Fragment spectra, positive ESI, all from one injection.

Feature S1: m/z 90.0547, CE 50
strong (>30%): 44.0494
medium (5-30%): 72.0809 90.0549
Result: [M+H]+ of C3H7NO2; best candidate, uncertain: Alanine, CC(N)C(=O)O. Class: Carboxylic acids and derivatives. Estimated probability 0.51. Retention 3.2 min.
Assigned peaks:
- m/z 90.0549 precursor
- m/z 44.0494 C2H6N+ (loss of CH2O2)
Chance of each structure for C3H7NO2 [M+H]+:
- 51% Alanine, CC(N)C(=O)O
- 13% Sarcosine, CNCC(=O)O
- 36% not listed

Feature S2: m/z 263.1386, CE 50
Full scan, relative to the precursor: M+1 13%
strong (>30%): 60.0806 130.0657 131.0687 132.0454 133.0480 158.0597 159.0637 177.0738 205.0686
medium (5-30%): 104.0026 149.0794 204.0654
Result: Ion formula probably C14H19N2O3+. Much of the strong signal is not assigned to this ion. Retention 3.2 min.

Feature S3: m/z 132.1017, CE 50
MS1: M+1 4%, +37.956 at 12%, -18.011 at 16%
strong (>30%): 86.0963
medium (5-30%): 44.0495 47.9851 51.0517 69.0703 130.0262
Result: Likely Leucine, CC(C)CC(N)C(=O)O or a close isomer (C6H13NO2, [M+H]+). Class: Carboxylic acids and derivatives. Estimated probability 0.80. Retention 3.2 min.
Assigned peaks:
- m/z 86.0963 C5H12N+ (loss of CH2O2)
- m/z 69.0703 C5H9+ (loss of CH5NO2)
- m/z 44.0495 C2H6N+ (loss of C4H8O2)
Chance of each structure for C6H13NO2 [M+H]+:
- 80% Leucine, CC(C)CC(N)C(=O)O
- 20% not listed

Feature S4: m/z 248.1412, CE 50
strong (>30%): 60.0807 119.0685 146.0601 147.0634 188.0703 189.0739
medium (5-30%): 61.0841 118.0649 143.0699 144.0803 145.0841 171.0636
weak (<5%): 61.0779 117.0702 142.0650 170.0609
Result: No formula scored well. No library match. The spectrum may be mixed. Retention 3.2 min.

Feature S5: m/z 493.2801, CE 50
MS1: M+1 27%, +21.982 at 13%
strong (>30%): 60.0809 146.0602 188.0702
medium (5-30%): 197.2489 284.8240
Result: The ion is C28H37N4O4+. A better scan would help confirm this. Estimated probability 0.95. Retention 3.1 min.
Assigned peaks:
- m/z 188.0702 C11H10NO2+
- m/z 146.0602 C9H8NO+
- m/z 60.0809 C3H10N+
Chance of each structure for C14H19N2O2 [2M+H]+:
- 30% Hypaphorine, C[N+](C)(C)C(Cc1c[nH]c2ccccc12)C(=O)O
- 70% not listed

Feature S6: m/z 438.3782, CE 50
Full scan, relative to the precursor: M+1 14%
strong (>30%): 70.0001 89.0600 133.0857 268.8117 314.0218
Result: Ion formula probably C23H52NO6+. Much of the strong signal is not assigned to this ion. Retention 3.1 min.

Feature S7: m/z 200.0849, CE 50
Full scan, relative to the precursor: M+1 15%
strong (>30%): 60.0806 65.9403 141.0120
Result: Ion formula probably C8H14N3OS+. Estimated probability 0.52. Retention 3.1 min.
Assigned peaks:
- m/z 141.0120 C5H5N2OS+ (loss of C3H9N)
- m/z 60.0806 C3H10N+

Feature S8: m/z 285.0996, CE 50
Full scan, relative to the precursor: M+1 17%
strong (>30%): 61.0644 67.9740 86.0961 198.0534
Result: The ion is C14H18KN2O2+. Another ion of the same compound would help confirm this. Retention 3.2 min.

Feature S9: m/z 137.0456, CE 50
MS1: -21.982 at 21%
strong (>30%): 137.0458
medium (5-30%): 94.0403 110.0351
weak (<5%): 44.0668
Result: Likely formula C5H4N4O ([M+H]+, ion C5H5N4O+). Estimated probability 0.87. Retention 3.2 min.
Assigned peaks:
- m/z 137.0458 precursor
- m/z 110.0351 C4H4N3O+ (loss of HCN)
- m/z 94.0403 C4H4N3+ (loss of HNCO)
Chance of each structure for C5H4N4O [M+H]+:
- 37% Allopurinol, Oc1ncnc2n[nH]cc12
- 7% 3a,6-dihydropyrazolo[4,3-d]pyrimidin-7-one, O=C1NC=NC2C=NN=C12
- 5% Hypoxanthine, Oc1ncnc2nc[nH]c12
- 51% not listed

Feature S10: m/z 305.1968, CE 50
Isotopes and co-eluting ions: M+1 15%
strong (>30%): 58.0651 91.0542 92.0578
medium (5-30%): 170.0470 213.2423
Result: Ion formula probably C16H25N4O2+. Estimated probability 0.54. Retention 3.1 min.
Assigned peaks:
- m/z 91.0542 C7H7+
- m/z 58.0651 C3H8N+

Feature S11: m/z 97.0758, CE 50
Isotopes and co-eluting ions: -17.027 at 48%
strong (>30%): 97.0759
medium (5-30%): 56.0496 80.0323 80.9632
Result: The ion is C5H9N2+. Retention 3.1 min.

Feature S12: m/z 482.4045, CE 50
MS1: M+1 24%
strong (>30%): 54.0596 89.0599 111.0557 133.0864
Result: Likely formula C25H52O7 ([M+NH4]+, ion C25H56NO7+). Class: Organooxygen compounds. A better scan would help confirm this. Estimated probability 0.91. Retention 3.2 min.
Chance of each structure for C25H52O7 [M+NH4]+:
- 46% CCCCCCCCCCCCCOCCOCCOCCOCCOCCOCCO
- 3% CC(C)CCCCCCCCCCOCCOCCOCCOCCOCCOCCO
- 51% not listed

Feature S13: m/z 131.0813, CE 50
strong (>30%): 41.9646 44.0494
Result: Ion formula probably C5H11N2O2+. A better scan would help confirm this. Estimated probability 0.89. The spectrum may be mixed. Retention 3.2 min.
Assigned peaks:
- m/z 44.0494 C2H6N+ (loss of C3H5NO2)

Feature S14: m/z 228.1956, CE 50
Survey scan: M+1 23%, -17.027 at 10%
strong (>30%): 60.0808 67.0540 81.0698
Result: Likely formula C13H25NO2 ([M+H]+, ion C13H26NO2+). Estimated probability 0.76. Retention 3.1 min.
Assigned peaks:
- m/z 81.0698 C6H9+
- m/z 67.0540 C5H7+
- m/z 60.0808 C3H10N+

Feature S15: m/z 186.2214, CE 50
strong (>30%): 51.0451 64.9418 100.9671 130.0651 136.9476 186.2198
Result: Ion formula probably C12H28N+. Much of the strong signal is not assigned to this ion. The spectrum may be mixed. Retention 3.1 min.

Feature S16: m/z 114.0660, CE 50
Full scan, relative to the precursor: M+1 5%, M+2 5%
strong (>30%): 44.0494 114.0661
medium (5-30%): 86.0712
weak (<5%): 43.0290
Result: Likely Creatinine, CN1CC(=O)NC1=N or a close isomer (C4H7N3O, [M+H]+). Estimated probability 0.71. Retention 3.2 min.
Assigned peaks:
- m/z 114.0661 precursor
- m/z 86.0712 C3H8N3+ (loss of CO)
- m/z 44.0494 C2H6N+ (loss of C2H2N2O)
Chance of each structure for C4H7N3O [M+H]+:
- 49% Creatinine, CN1CC(=O)NC1=N
- 51% not listed

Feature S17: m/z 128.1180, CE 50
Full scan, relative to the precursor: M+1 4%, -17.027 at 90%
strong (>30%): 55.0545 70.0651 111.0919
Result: Likely formula C6H13N3 ([M+H]+, ion C6H14N3+). Estimated probability 0.82. Retention 3.1 min.
Assigned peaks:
- m/z 111.0919 C6H11N2+ (loss of NH3)
- m/z 70.0651 C4H8N+ (loss of C2H6N2)
- m/z 55.0545 C4H7+ (loss of C2H7N3)

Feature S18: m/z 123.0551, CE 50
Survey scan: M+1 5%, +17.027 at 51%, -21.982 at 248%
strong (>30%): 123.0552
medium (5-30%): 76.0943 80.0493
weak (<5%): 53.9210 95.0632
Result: [M+H]+ of C6H6N2O; a weak lead is Isonicotinamide, NC(=O)c1ccncc1 or something close to it. Estimated probability 0.53. Retention 3.1 min.
Assigned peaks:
- m/z 123.0552 precursor
- m/z 80.0493 C5H6N+ (loss of HNCO)
Chance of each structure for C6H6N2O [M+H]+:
- 49% Isonicotinamide, NC(=O)c1ccncc1
- 21% Nicotinamide, NC(=O)c1cccnc1
- 30% not listed

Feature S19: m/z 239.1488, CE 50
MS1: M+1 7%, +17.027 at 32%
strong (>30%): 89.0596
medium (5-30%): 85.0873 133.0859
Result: Likely formula C10H22O6 ([M+H]+, ion C10H23O6+). Estimated probability 0.72. Retention 3.1 min.
Assigned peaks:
- m/z 133.0859 C6H13O3+
- m/z 89.0596 C4H9O2+
Chance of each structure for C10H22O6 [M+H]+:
- 48% pentaethylene glycol, OCCOCCOCCOCCOCCO
- 3% COCC(O)COCCOCCOCCO
- 49% not listed

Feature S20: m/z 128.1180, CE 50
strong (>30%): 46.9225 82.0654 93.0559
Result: The ion is C6H14N3+. The spectrum may be mixed. Retention 3.2 min.

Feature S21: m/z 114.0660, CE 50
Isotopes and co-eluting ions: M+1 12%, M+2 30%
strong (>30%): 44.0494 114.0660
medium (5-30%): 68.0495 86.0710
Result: Likely Creatinine, CN1CC(=O)NC1=N (C4H7N3O, [M+H]+). Class: Carboxylic acids and derivatives. Estimated probability 0.84. Retention 3.1 min.
Assigned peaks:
- m/z 114.0660 precursor
- m/z 86.0710 C3H8N3+ (loss of CO)
- m/z 44.0494 C2H6N+ (loss of C2H2N2O)
Chance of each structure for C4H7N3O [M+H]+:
- 84% Creatinine, CN1CC(=O)NC1=N
- 16% not listed

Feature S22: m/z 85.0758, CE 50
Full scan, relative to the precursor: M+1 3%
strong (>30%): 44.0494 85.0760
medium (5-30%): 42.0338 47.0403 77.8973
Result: Ion formula probably C4H9N2+. Estimated probability 0.85. Retention 3.2 min.
Assigned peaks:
- m/z 85.0760 precursor
- m/z 44.0494 C2H6N+ (loss of C2H3N)
- m/z 42.0338 C2H4N+ (loss of C2H5N)

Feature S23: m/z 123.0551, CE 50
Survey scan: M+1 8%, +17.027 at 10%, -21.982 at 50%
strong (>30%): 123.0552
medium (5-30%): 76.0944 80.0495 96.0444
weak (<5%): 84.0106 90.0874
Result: [M+H]+ of C6H6N2O; a weak lead is Isonicotinamide, NC(=O)c1ccncc1 or something close to it. Estimated probability 0.53. Retention 3.2 min.
Assigned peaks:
- m/z 123.0552 precursor
- m/z 96.0444 C5H6NO+ (loss of HCN)
- m/z 80.0495 C5H6N+ (loss of HNCO)
Chance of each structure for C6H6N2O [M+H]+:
- 30% Nicotinamide, NC(=O)c1cccnc1
- 30% Isonicotinamide, NC(=O)c1ccncc1
- 40% not listed

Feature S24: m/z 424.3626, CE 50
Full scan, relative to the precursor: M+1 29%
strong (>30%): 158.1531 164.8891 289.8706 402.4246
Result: Ion formula probably C22H50NO6+. A better scan would help confirm this. Much of the strong signal is not assigned to this ion. Retention 3.1 min.

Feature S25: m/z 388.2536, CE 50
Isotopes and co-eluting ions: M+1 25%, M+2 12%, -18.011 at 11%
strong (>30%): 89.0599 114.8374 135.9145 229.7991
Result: Likely Octaethylene glycol, OCCOCCOCCOCCOCCOCCOCCOCCO (C16H34O9, [M+NH4]+). Much of the strong signal is not assigned to this ion. Retention 3.2 min.

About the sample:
Source: Homo sapiens (uninfected)
MS platform: Thermo Orbitrap Exploris 240
Health: uninfected
Material: red blood cells
Time: 12 h
Treatment: vehicle (DMSO)
This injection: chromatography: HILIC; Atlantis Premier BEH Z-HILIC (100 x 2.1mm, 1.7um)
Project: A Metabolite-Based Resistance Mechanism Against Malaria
